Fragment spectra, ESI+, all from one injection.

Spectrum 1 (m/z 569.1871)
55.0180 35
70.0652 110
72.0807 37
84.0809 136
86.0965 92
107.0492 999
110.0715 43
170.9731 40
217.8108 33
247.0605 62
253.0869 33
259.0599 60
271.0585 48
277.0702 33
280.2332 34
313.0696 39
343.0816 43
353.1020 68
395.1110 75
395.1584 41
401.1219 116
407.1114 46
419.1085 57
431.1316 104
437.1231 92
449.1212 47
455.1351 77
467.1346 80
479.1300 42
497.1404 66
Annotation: Small ions: 86.0965 C5H12N+, 84.0809 C5H10N+, 70.0652 C4H8N+. No formula scored well. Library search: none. Retention time: 254 s.

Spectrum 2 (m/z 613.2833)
55.0544 57 C4H7+
70.0651 74 C4H8N+
81.0699 97 C6H9+
84.0809 74 C5H10N+
93.0701 78 C7H9+
95.0856 101 C7H11+
105.0700 84 C8H9+
107.0856 83 C8H11+
109.1016 67 C8H13+
119.0858 82 C9H11+
121.1013 50 C9H13+
126.0221 688 C2H8NO3S+
131.0853 75 C10H11+
133.1014 110 C10H13+
135.1171 51 C10H15+
145.1014 116 C11H13+
147.1164 68 C11H15+
157.1017 107 C12H13+
159.1169 134 C12H15+
171.1170 76 C13H15+
173.1328 51 C13H17+
185.1327 90 C14H17+
199.1481 155 C15H19+
208.0640 182 C7H14NO4S+
209.1325 215
211.1483 63 C16H19+
213.1636 113 C16H21+
225.1639 66 C17H21+
227.1430 193 C16H19O+
227.1777 101
319.2413 185
337.2526 389
462.2673 999 C22H40NO9+
480.2778 590 C22H42NO10+
498.2879 459
516.3008 187 C26H46NO7S+
Annotation: Tentatively 3-Sulfocholyltaurine, CC(CCC(=O)NCCS(=O)(=O)O)C1CCC2C3C(O)CC4CC(OS(=O)(=O)O)CCC4(C)C3CC(O)C12C or a related isomer (C26H45NO10S2, [M+NH4]+). Likely class: Steroids and steroid derivatives. Confidence 0.52. Retention time: 255 s.
Possible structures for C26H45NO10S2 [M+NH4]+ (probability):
- 3-Sulfocholyltaurine, CC(CCC(=O)NCCS(=O)(=O)O)C1CCC2C3C(O)CC4CC(OS(=O)(=O)O)CCC4(C)C3CC(O)C12C 26%
- CC(CCC(=O)NCCS(=O)(=O)O)C1CCC2C3C(OS(=O)(=O)O)CC4CC(O)CCC4(C)C3CC(O)C12C 16%
- not listed 58%

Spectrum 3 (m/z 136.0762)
91.0543 999 C7H7+
119.0354 25
136.0757 239 precursor
Annotation: Composition C8H10NO+; not identified further. This scan alone may not settle the call. Confidence 0.98. Retention time: 255 s.

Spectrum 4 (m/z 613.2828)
55.0544 51 C4H7+
70.0653 61 C4H8N+
81.0700 85 C6H9+
84.0808 48 C5H10N+
93.0699 63 C7H9+
95.0854 87 C7H11+
105.0700 91 C8H9+
107.0854 89 C8H11+
109.1012 51 C8H13+
119.0854 96 C9H11+
121.1013 47 C9H13+
126.0220 631 C2H8NO3S+
131.0853 67 C10H11+
133.1014 65 C10H13+
143.0855 53 C11H11+
145.1012 90 C11H13+
147.1168 57 C11H15+
157.1009 115 C12H13+
159.1165 106 C12H15+
169.1010 54 C13H13+
171.1159 77 C13H15+
173.1329 55 C13H17+
183.1172 56 C14H15+
185.1321 99 C14H17+
199.1476 117 C15H19+
208.0642 120 C7H14NO4S+
209.1323 199
213.1638 105 C16H21+
227.1433 138 C16H19O+
227.1788 82 C17H23+
319.2416 196
337.2522 355
462.2668 999
480.2778 548 C22H42NO10+
498.2888 380 C23H48NO6S2+
516.2996 192 C26H46NO7S+
Annotation: Tentatively 3-Sulfocholyltaurine, CC(CCC(=O)NCCS(=O)(=O)O)C1CCC2C3C(O)CC4CC(OS(=O)(=O)O)CCC4(C)C3CC(O)C12C or a related isomer (C26H45NO10S2, [M+NH4]+). Likely class: Steroids and steroid derivatives. Confidence 0.52. Retention time: 258 s.
Possible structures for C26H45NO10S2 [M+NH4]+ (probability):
- 3-Sulfocholyltaurine, CC(CCC(=O)NCCS(=O)(=O)O)C1CCC2C3C(O)CC4CC(OS(=O)(=O)O)CCC4(C)C3CC(O)C12C 26%
- CC(CCC(=O)NCCS(=O)(=O)O)C1CCC2C3C(OS(=O)(=O)O)CC4CC(O)CCC4(C)C3CC(O)C12C 16%
- not listed 58%

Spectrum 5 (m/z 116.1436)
57.0702 13
70.0652 162
72.0808 17
74.0964 508 C4H12N+
98.0966 17
116.1434 999 precursor
Annotation: C7H18N+; most likely C7H17N as [M+H]+. No structure assigned. Likely class: Organonitrogen compounds. Confidence 0.88. Retention time: 259 s.
Possible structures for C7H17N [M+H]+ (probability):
- Butylisopropylamine, CCCCNC(C)C 17%
- methanidyl(dipropyl)azanium, [CH2-][NH+](CCC)CCC 3%
- not listed 80%

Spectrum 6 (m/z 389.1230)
58.9930 23
68.0496 21
70.0653 51
81.0698 28
83.0492 21
84.0809 73
119.0854 24
120.0809 32
122.0963 71
150.0918 50
161.0592 29
178.0862 198
196.0964 30
206.0810 136
223.0746 35
224.0912 61
228.1009 21
237.0912 30
240.0779 72
251.0703 22
252.0776 28
255.1018 42 C16H15O3+
267.1028 38
268.0456 36
268.0729 327 C16H12O4+•
283.0963 999 C17H15O4+
297.1126 150 C18H17O4+
310.0828 62
311.0909 125 C18H15O5+
315.1235 48 C18H19O5+
325.1067 380 C19H17O5+
327.1212 33
343.1170 244 C19H19O6+
353.1024 125 C20H17O6+
371.1121 249 C20H19O7+
371.1596 150
Annotation: C20H21O8+; most likely C20H20O8 as [M+H]+. No structure assigned. Confidence 0.81. Retention time: 260 s.

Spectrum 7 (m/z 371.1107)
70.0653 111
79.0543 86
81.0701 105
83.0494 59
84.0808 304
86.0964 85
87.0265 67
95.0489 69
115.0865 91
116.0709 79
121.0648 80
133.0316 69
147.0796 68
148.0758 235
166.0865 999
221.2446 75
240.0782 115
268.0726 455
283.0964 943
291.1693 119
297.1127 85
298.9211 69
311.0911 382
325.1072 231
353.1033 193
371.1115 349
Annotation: Small ions: 116.0709 C5H10NO2+, 115.0865 C5H11N2O+, 86.0964 C5H12N+, 84.0808 C5H10N+, 83.0494 C5H7O+, 81.0701 C6H9+, 79.0543 C6H7+, 70.0653 C4H8N+. No formula scored well. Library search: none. Retention time: 261 s.

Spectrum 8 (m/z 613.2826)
67.0544 45 C5H7+
81.0699 97 C6H9+
93.0699 97 C7H9+
95.0855 70 C7H11+
105.0700 91 C8H9+
107.0856 102 C8H11+
109.1010 64 C8H13+
119.0854 95 C9H11+
121.1011 54 C9H13+
126.0220 699 C2H8NO3S+
131.0852 57 C10H11+
133.1012 98 C10H13+
143.0856 54 C11H11+
145.1013 76 C11H13+
147.1169 66 C11H15+
157.1013 126 C12H13+
159.1168 102 C12H15+
169.1010 45 C13H13+
171.1172 72 C13H15+
183.1170 72 C14H15+
185.1327 90 C14H17+
199.1481 117 C15H19+
208.0636 143 C7H14NO4S+
209.1323 234
211.1487 79 C16H19+
213.1637 126 C16H21+
225.1642 68 C17H21+
227.1431 173 C16H19O+
227.1783 86 C17H23+
319.2418 180
337.2523 348
462.2668 999 C22H40NO9+
480.2774 598 C22H42NO10+
498.2883 477
516.2975 223 C26H46NO7S+
533.3230 46 C26H49N2O7S+
Annotation: Tentatively 3-Sulfocholyltaurine, CC(CCC(=O)NCCS(=O)(=O)O)C1CCC2C3C(O)CC4CC(OS(=O)(=O)O)CCC4(C)C3CC(O)C12C or a related isomer (C26H45NO10S2, [M+NH4]+). Likely class: Steroids and steroid derivatives. Confidence 0.52. Retention time: 262 s.
Possible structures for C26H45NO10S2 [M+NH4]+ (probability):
- 3-Sulfocholyltaurine, CC(CCC(=O)NCCS(=O)(=O)O)C1CCC2C3C(O)CC4CC(OS(=O)(=O)O)CCC4(C)C3CC(O)C12C 26%
- CC(CCC(=O)NCCS(=O)(=O)O)C1CCC2C3C(OS(=O)(=O)O)CC4CC(O)CCC4(C)C3CC(O)C12C 16%
- not listed 58%

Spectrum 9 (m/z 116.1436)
70.0652 131
72.0807 21 C4H10N+
74.0964 484 C4H12N+
98.0965 19
116.1434 999 precursor
Annotation: C7H18N+; most likely C7H17N as [M+H]+. No structure assigned. Likely class: Organonitrogen compounds. Confidence 0.89. Retention time: 263 s.
Possible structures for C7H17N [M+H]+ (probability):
- Butylisopropylamine, CCCCNC(C)C 17%
- methanidyl(dipropyl)azanium, [CH2-][NH+](CCC)CCC 3%
- not listed 80%

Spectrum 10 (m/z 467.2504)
70.0652 25
84.0808 164 C5H10N+
86.0964 37
94.0646 22
108.0447 52 C6H6NO+
126.0915 21
130.0864 23
148.1121 999 C10H14N+
191.1177 25
192.1019 181 C11H14NO2+
217.1335 26
235.1437 54 C13H19N2O2+
253.1547 65 C13H21N2O3+
261.1230 93 C14H17N2O3+
279.1330 60 C14H19N2O4+
297.1445 541 C14H21N2O5+
449.2394 21
467.2480 127 precursor
Annotation: Tentative composition C22H35N4O7+. Likely class: Carboxylic acids and derivatives. Confidence 0.74. Retention time: 264 s.

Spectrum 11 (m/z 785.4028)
61.0108 79 C2H5S+
70.0652 166 C4H8N+
72.0809 21
84.0808 513 C5H10N+
86.0963 24
116.0707 44 C5H10NO2+
132.0842 999 C6H14NS+
213.1230 94
260.1427 41
288.1377 125
340.0347 21
387.2054 167
399.2005 35
545.2889 37
573.2856 303
785.3969 45 precursor
Annotation: C38H57N8O8S+; most likely C38H56N8O8S as [M+H]+. No structure assigned. Confidence 0.79. Retention time: 266 s.
Possible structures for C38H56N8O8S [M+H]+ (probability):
- CSCCC(C(=O)NC(CCC(N)=O)C(=O)NC(C(=O)NC(Cc1c[nH]c2ccccc12)C(=O)N1CCCC1C(=O)N1CCCC1C(=O)O)C(C)C)N(C)C (in silico) 10%
- not listed 90%

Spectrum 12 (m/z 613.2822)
81.0699 103 C6H9+
91.0542 46 C7H7+
93.0701 78 C7H9+
95.0855 77 C7H11+
105.0699 79 C8H9+
107.0856 99 C8H11+
109.1012 45 C8H13+
119.0855 89 C9H11+
121.1011 47 C9H13+
126.0220 640 C2H8NO3S+
131.0857 68 C10H11+
133.1014 88 C10H13+
143.0858 55 C11H11+
145.1012 87 C11H13+
147.1170 57 C11H15+
157.1013 100 C12H13+
159.1169 122 C12H15+
169.1009 49 C13H13+
171.1168 91 C13H15+
183.1170 69 C14H15+
185.1323 80 C14H17+
199.1484 136 C15H19+
208.0638 138 C7H14NO4S+
209.1327 204
211.1478 46 C16H19+
213.1638 107 C16H21+
225.1637 45 C17H21+
227.1432 164 C16H19O+
227.1791 85 C17H23+
241.1953 43 C18H25+
319.2419 212
337.2522 354
462.2669 999 C22H40NO9+
480.2775 559 C22H42NO10+
498.2885 420
516.2990 204 C26H46NO7S+
Annotation: Tentatively 3-Sulfocholyltaurine, CC(CCC(=O)NCCS(=O)(=O)O)C1CCC2C3C(O)CC4CC(OS(=O)(=O)O)CCC4(C)C3CC(O)C12C or a related isomer (C26H45NO10S2, [M+NH4]+). Likely class: Steroids and steroid derivatives. Confidence 0.52. Retention time: 266 s.
Possible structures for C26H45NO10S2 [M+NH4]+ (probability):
- 3-Sulfocholyltaurine, CC(CCC(=O)NCCS(=O)(=O)O)C1CCC2C3C(O)CC4CC(OS(=O)(=O)O)CCC4(C)C3CC(O)C12C 26%
- CC(CCC(=O)NCCS(=O)(=O)O)C1CCC2C3C(OS(=O)(=O)O)CC4CC(O)CCC4(C)C3CC(O)C12C 16%
- not listed 58%

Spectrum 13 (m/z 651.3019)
70.0651 185 C4H8N+
72.0807 87 C4H10N+
82.0650 87 C5H8N+
84.0808 114 C5H10N+
86.0965 103 C5H12N+
100.0757 898 C5H10NO+
116.0707 208 C5H10NO2+
120.0809 163 C8H10N+
122.0600 89 C7H8NO+
136.0761 129 C8H10NO+
140.0708 213 C7H10NO2+
164.0708 106 C9H10NO2+
166.0865 351 C9H12NO2+
174.0546 98 C10H8NO2+
176.0704 95 C10H10NO2+
247.1298 238 C10H19N2O5+
263.1169 97 C17H15N2O+
265.1341 219 C17H17N2O+
279.1121 519 C17H15N2O2+
297.1238 334 C17H17N2O3+
309.1228 393 C18H17N2O3+
310.1310 144 C18H18N2O3+•
313.1191 115 C17H17N2O4+
337.1176 620 C19H17N2O4+
338.1242 206 C16H20NO7+
339.1333 347 C19H19N2O4+
360.2133 159 C16H30N3O6+
369.1442 255 C20H21N2O5+
371.1597 161 C20H23N2O5+
385.1397 111 C20H21N2O6+
388.2076 162 C17H30N3O7+
460.1873 81 C26H26N3O5+
478.1960 405 C26H28N3O6+
510.2234 400 C27H32N3O7+
619.2768 999 C33H39N4O8+
651.3068 167 precursor
Annotation: C34H43N4O9+; most likely C34H42N4O9 as [M+H]+. No structure assigned. This scan alone may not settle the call. Confidence 0.75. Retention time: 267 s.

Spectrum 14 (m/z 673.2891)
70.0652 188 C4H8N+
72.0807 57 C4H10N+
84.0807 145 C5H10N+
86.0965 107 C5H12N+
131.0440 44
136.0763 138 C8H10NO+
164.0707 84 C9H10NO2+
180.1015 73 C10H14NO2+
211.1235 93 C14H15N2+
212.1302 90 C14H16N2+•
225.1398 98 C15H17N2+
261.0028 48
270.1362 115 C16H18N2O2+•
271.1431 88
285.1596 296
295.9517 53
343.1644 402
344.1734 806 C20H23N3NaO+
382.3162 56
469.2523 84
649.5297 56
673.2864 999 precursor
Annotation: Tentative composition C34H42N4NaO9+. This ion alone may not settle the call. Confidence 0.51. Retention time: 268 s.

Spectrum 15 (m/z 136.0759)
91.0542 999 C7H7+
136.0757 327 precursor
Annotation: Composition C8H10NO+; not identified further. This scan alone may not settle the call. Confidence 0.96. Retention time: 269 s.

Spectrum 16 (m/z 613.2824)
55.0545 52 C4H7+
79.0542 57 C6H7+
81.0699 92 C6H9+
93.0699 66 C7H9+
95.0854 76 C7H11+
105.0700 94 C8H9+
107.0856 105 C8H11+
109.1011 46 C8H13+
119.0856 86 C9H11+
121.1014 46 C9H13+
126.0220 637 C2H8NO3S+
131.0857 50 C10H11+
133.1013 78 C10H13+
143.0857 63 C11H11+
145.1010 100 C11H13+
147.1169 60 C11H15+
157.1013 107 C12H13+
159.1169 106 C12H15+
169.1012 50 C13H13+
171.1167 70 C13H15+
183.1171 59 C14H15+
185.1322 79 C14H17+
199.1482 121 C15H19+
208.0637 124 C7H14NO4S+
209.1325 178
211.1483 59 C16H19+
213.1640 105 C16H21+
227.1431 155 C16H19O+
227.1783 73 C17H23+
241.1950 48 C18H25+
319.2419 187
337.2522 367
462.2669 999 C22H40NO9+
480.2776 539 C22H42NO10+
498.2883 420
516.2991 182 C26H46NO7S+
Annotation: Tentatively 3-Sulfocholyltaurine, CC(CCC(=O)NCCS(=O)(=O)O)C1CCC2C3C(O)CC4CC(OS(=O)(=O)O)CCC4(C)C3CC(O)C12C or a related isomer (C26H45NO10S2, [M+NH4]+). Likely class: Steroids and steroid derivatives. Confidence 0.52. Retention time: 270 s.
Possible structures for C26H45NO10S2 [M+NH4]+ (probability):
- 3-Sulfocholyltaurine, CC(CCC(=O)NCCS(=O)(=O)O)C1CCC2C3C(O)CC4CC(OS(=O)(=O)O)CCC4(C)C3CC(O)C12C 26%
- CC(CCC(=O)NCCS(=O)(=O)O)C1CCC2C3C(OS(=O)(=O)O)CC4CC(O)CCC4(C)C3CC(O)C12C 16%
- not listed 58%

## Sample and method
Species: Mus musculus
MS platform: Q Exactive
Study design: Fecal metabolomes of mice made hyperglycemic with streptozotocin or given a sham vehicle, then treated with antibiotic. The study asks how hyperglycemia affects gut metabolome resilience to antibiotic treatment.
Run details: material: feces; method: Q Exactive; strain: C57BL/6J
Dataset: Hyperglycemic Gut Antibiotic Resilience
